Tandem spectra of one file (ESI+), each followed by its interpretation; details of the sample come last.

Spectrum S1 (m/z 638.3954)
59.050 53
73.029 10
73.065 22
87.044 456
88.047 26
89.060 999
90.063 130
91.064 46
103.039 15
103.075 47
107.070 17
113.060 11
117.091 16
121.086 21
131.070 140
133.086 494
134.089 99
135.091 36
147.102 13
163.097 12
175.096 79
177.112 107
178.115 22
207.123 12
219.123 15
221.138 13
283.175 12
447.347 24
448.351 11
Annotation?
C27H60NO15+; most likely C27H56O15 as [M+NH4]+. No structure assigned. Confidence 0.72. Eluted at 3.1 min.
Peak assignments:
- 59.050 C3H7O+
- 87.044 C4H7O2+
- 89.060 C4H9O2+
- 103.075 C5H11O2+
- 131.070 C6H11O3+
- 175.096 C8H15O4+
- 177.112 C8H17O4+

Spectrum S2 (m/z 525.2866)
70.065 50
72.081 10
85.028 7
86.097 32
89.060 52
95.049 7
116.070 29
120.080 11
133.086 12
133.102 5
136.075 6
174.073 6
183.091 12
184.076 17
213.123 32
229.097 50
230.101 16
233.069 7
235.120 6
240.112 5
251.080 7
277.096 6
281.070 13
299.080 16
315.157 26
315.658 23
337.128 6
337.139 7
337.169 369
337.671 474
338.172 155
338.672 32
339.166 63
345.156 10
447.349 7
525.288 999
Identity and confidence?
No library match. Formula: undetermined. Fragments with one fitting formula: 116.070 C5H10NO2+, 89.060 C4H9O2+, 86.097 C5H12N+, 70.065 C4H8N+. Eluted at 3.1 min.

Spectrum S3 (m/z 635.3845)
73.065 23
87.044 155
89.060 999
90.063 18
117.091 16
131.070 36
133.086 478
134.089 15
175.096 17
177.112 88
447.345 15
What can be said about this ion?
[M+H]+ of C28H58O15, probably HO-PEG14-OH, OCCOCCOCCOCCOCCOCCOCCOCCOCCOCCOCCOCCOCCOCCO. Class: Organooxygen compounds. Confidence 0.83. Eluted at 3.1 min.
Ranked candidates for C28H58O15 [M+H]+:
- HO-PEG14-OH, OCCOCCOCCOCCOCCOCCOCCOCCOCCOCCOCCOCCOCCOCCO, p=83%
- not listed, p=17%
Peak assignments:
- 87.044 C4H7O2+
- 89.060 C4H9O2+
- 177.112 C8H17O4+

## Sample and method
Sample origin: Homo sapiens
Instrument: Q Exactive
Study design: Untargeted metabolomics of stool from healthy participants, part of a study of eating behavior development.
Sample: material: stool; method: C18 RP-UHPLC, Q Exactive, positive mode; clinical group: healthy; extract: ethanol-water (9:1)
Study: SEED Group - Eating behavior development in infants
